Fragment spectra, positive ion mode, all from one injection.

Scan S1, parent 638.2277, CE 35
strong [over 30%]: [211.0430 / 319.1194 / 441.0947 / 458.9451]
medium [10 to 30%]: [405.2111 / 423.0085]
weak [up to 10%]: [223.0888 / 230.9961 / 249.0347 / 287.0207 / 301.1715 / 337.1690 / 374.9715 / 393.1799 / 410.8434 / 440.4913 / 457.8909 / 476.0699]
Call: Ion formula probably C26H40NO17+. A better scan would help confirm this. Retention 43.1 min.

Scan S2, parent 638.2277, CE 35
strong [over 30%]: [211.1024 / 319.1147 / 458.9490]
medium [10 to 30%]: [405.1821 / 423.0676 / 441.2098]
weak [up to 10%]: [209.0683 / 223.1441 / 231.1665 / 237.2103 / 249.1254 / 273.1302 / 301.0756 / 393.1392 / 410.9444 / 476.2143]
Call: Ion formula probably C26H40NO17+. A better scan would help confirm this. Much of the strong signal is not assigned to this ion. Retention 43.1 min.

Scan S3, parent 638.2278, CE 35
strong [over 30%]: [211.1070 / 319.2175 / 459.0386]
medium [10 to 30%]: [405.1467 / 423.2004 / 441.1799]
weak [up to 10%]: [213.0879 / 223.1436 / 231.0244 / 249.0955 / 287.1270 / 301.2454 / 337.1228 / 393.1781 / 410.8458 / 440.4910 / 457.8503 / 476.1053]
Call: Ion formula probably C26H40NO17+. A better scan would help confirm this. Retention 43.2 min.

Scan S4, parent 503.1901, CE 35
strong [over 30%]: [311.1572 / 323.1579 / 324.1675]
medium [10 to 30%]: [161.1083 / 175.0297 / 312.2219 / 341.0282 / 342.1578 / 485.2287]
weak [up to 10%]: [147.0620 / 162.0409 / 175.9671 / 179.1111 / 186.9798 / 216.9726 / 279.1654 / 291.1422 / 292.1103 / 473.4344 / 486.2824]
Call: No confident formula. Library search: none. Retention 42.9 min.

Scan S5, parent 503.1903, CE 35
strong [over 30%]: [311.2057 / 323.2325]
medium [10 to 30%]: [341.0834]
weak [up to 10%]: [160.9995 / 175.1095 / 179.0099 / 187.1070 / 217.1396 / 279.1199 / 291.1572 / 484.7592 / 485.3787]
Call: No confident formula. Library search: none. Retention 43.1 min.

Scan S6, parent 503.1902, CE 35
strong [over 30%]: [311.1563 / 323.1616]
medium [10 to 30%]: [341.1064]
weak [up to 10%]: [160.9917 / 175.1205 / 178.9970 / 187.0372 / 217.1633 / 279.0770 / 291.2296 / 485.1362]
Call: Tentative formulas, best first: C25H29F2N4O3S+ 0.22. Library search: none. Retention 43.0 min.

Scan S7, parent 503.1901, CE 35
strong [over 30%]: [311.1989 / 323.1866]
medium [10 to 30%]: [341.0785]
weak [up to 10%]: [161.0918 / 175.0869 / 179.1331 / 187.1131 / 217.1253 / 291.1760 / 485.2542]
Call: By mass alone: 161.0918 C6H13N2O3+. Tentative formulas, best first: C25H29F2N4O3S+ 0.21. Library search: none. Retention 42.9 min.

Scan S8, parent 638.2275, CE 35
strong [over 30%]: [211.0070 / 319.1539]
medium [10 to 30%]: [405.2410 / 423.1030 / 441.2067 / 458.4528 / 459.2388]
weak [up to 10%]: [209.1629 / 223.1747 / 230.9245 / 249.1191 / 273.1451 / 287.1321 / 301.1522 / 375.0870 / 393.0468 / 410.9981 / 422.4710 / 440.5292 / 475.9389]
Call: Ion formula probably C26H40NO17+. A better scan would help confirm this. Retention 43.1 min.

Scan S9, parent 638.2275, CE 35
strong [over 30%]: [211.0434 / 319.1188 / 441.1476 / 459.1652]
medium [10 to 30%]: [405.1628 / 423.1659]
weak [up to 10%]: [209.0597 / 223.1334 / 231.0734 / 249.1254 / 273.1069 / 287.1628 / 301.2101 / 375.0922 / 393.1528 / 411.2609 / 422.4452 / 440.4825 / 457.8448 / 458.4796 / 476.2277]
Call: Ion formula probably C26H40NO17+. A better scan would help confirm this. Retention 43.1 min.

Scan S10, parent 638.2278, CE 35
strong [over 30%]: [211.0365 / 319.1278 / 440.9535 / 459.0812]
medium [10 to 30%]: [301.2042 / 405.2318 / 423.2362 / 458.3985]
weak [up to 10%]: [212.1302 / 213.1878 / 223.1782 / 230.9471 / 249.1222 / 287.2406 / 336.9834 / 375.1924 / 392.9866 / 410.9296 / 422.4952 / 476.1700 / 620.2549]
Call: Ion formula probably C26H40NO17+. A better scan would help confirm this. Much of the strong signal is not assigned to this ion. Retention 43.2 min.

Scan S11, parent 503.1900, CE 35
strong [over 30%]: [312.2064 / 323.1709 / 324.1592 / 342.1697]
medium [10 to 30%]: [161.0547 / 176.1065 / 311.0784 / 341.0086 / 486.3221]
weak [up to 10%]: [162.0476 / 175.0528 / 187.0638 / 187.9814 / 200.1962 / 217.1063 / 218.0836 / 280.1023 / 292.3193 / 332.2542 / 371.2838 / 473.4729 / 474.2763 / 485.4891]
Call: Tentative formulas, best first: C25H29F2N4O3S+ 0.20. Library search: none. Retention 42.7 min.

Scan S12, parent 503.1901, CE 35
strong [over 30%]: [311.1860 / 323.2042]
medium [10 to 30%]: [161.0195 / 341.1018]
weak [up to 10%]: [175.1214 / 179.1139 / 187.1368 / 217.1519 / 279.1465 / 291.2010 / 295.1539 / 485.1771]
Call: No confident formula. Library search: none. Retention 42.8 min.

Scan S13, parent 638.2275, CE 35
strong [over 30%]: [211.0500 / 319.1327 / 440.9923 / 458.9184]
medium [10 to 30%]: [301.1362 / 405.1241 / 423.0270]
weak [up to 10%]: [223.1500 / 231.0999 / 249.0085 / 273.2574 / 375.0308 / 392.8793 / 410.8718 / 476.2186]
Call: Ion formula probably C26H40NO17+. A better scan would help confirm this. Much of the strong signal is not assigned to this ion. Retention 43.2 min.

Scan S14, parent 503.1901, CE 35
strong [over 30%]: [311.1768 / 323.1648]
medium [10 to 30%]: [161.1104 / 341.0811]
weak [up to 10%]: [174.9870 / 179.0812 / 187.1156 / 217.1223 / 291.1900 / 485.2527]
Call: No confident formula. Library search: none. Retention 42.9 min.

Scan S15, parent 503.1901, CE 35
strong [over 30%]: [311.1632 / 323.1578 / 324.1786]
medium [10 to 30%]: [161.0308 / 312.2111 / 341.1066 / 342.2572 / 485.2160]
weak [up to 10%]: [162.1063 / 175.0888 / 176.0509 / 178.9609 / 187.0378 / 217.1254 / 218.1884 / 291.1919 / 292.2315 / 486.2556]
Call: No confident formula. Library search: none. Retention 42.8 min.

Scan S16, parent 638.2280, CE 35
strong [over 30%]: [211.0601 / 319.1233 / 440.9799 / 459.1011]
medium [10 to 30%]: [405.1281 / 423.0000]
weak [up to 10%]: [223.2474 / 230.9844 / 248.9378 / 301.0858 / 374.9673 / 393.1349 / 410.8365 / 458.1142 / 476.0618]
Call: Fragment formulas: 319.1233 C10H23O11+, 211.0601 C10H11O5+. Ion formula probably C26H40NO17+. Retention 43.0 min.

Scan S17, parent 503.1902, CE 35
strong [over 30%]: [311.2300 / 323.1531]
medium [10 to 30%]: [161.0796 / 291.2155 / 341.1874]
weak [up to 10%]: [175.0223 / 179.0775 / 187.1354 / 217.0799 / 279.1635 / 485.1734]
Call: No confident formula. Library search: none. Retention 43.2 min.

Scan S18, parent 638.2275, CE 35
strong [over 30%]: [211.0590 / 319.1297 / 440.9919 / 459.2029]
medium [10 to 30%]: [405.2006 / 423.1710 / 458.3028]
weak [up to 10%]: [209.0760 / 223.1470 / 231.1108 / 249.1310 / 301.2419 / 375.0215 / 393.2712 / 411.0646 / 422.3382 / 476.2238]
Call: Ion formula probably C26H40NO17+. A better scan would help confirm this. Retention 43.1 min.

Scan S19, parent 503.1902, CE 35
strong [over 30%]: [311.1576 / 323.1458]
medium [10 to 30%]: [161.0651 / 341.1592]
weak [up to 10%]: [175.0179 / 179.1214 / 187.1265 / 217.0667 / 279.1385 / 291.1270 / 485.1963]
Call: Tentative formulas, best first: C25H29F2N4O3S+ 0.23. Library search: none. Retention 43.0 min.

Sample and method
Listed for the study as a whole: Petroselinum crispum, blank sample
Acquired on: LTQ-FT (Thermo Fisher Scientific)
Sample metadata: cultivar: Paramount; tissue: root; treatment: cultivation shelf grown; organism: Petroselinum crispum
Project: LC-MS analysis of parsley
Accession: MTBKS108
